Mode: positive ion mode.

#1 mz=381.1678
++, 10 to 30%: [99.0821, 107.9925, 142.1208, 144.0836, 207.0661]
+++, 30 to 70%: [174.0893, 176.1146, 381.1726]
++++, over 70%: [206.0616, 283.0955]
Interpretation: Ranked ion formulas (unconfirmed): C15H29N2O7S+ (score 0.09, explains 76%). Retention time: 246 s.

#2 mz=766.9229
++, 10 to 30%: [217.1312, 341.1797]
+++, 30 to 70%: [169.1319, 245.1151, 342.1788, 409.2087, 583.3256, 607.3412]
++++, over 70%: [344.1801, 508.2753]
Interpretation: Unknown. Retention time: 181 s.

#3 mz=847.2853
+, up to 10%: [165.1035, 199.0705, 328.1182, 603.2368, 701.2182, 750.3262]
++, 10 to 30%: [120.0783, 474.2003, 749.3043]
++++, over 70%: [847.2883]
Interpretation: Mass differences fit H3PO4 to 749.3043. Retention time: 42 s.

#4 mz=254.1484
+, up to 10%: [83.0594 [C4H7N2+ (loss of C8H13NO3)], 86.0933, 95.0575, 111.0726, 157.0756 [C10H9N2+ (loss of C2H11NO3)], 236.1380 [C12H18N3O2+ (loss of H2O)]]
++, 10 to 30%: [208.1442]
+++, 30 to 70%: [254.1492 [precursor]]
++++, over 70%: [110.0699 [C5H8N3+ (loss of C7H12O3)], 156.0757 [C6H10N3O2+ (loss of C6H10O)]]
Interpretation: [M+H]+ of C12H19N3O3; probably 2-(hexanoylamino)-3-(1H-imidazol-5-yl)propanoic acid, CCCCCC(=O)NC(Cc1cnc[nH]1)C(=O)O or a near isomer. Likely class: Carboxylic acids and derivatives. (p = 0.90). Retention time: 68 s.
Possible structures for C12H19N3O3 [M+H]+ (probability): 37% 2-(hexanoylamino)-3-(1H-imidazol-5-yl)propanoic acid, CCCCCC(=O)NC(Cc1cnc[nH]1)C(=O)O; 4% His-C6:0, CCCCCC(=O)NC(Cc1ncc[nH]1)C(=O)O; 59% other

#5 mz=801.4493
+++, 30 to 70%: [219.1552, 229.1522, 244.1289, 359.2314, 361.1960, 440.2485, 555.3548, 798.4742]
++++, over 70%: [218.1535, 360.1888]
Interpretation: Unassigned. Retention time: 187 s.

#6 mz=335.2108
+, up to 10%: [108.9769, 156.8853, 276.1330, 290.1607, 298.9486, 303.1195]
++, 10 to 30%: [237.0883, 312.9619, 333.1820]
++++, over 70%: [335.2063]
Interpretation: Not annotated. Retention time: 245 s.

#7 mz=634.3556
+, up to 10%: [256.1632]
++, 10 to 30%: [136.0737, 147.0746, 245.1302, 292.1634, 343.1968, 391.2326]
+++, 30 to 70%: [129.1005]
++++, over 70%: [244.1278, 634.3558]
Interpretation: Low-mass fragments fit 147.0746 C5H11N2O3+. Retention time: 86 s.

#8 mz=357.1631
+, up to 10%: [98.0597 [C5H8NO+], 109.0995 [C8H13+], 124.0729 [C5H11NNaO+], 142.0782, 143.0848 [C11H11+], 230.0583, 245.1516, 270.1848, 355.2544]
++++, over 70%: [357.1623 [precursor]]
Interpretation: Likely formula C15H30N2O2S2 ([M+Na]+, ion C15H30N2NaO2S2+). Another ion of the same compound would help confirm this. (p = 0.81). Retention time: 209 s.

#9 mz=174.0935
+, up to 10%: [76.0163, 77.0039 [C2H5OS+ (loss of C6H11N)], 88.0118, 100.0855, 112.1097, 129.1076, 141.0538, 150.0133]
++, 10 to 30%: [99.0789 [C6H11O+ (loss of C2H5NS)]]
++++, over 70%: [174.0935 [precursor]]
Interpretation: Ion formula probably C8H16NOS+. Possibly formed in the source. (p = 0.66). Retention time: 204 s.

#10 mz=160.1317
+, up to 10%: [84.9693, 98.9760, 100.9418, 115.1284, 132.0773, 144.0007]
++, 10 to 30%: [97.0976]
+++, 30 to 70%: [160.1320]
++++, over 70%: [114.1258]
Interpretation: Mass differences fit CH2O2 to 114.1258. Low-mass fragments fit 114.1258 C7H16N+. Ranked ion formulas (unconfirmed): C8H18NO2+ (score 0.52, explains 46%). The first would be C8H17NO2 as [M+H]+. Retention time: 87 s.

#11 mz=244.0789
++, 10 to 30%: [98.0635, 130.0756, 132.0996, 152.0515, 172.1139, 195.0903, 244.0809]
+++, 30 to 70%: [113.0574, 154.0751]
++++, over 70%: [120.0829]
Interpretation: Ion formula probably C9H19NNaOS2+. Another ion of the same compound would help confirm this. Retention time: 205 s.

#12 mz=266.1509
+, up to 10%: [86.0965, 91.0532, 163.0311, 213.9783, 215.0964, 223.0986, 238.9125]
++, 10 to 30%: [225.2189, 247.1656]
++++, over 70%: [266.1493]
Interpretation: The ion is C16H21NNaO+. Another ion of the same compound would help confirm this. Retention time: 230 s.

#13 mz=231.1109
++, 10 to 30%: [82.0493, 86.0957, 141.0675 [C11H9+ (loss of C2H6N2O2)], 143.1142, 159.0919, 170.0598, 214.1061]
+++, 30 to 70%: [81.0441 [C4H5N2+ (loss of C9H10O2)]]
++++, over 70%: [213.0991 [C13H13N2O+ (loss of H2O)], 231.1101 [precursor]]
Interpretation: Ion formula probably C13H15N2O2+. (p = 0.84). Retention time: 77 s.

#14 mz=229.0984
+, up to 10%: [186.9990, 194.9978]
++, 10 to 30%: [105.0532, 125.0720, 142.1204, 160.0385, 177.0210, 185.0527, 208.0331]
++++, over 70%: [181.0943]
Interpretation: Mass differences fit CH4S to 181.0943. Retention time: 234 s.

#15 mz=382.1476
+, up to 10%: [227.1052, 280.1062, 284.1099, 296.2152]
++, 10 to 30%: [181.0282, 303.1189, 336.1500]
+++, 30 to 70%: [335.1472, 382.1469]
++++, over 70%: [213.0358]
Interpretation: No annotation. Retention time: 239 s.

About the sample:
Study organism: Homo sapiens
MS platform: maXis
Medium: tryptic soy broth
Strain: Megasphaera sp. DNF00912
Extract: SPE, 100% methanol elution
Setting: anaerobic
Material: culture supernatant
Method: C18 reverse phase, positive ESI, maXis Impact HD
Dataset: HMP cultures full set
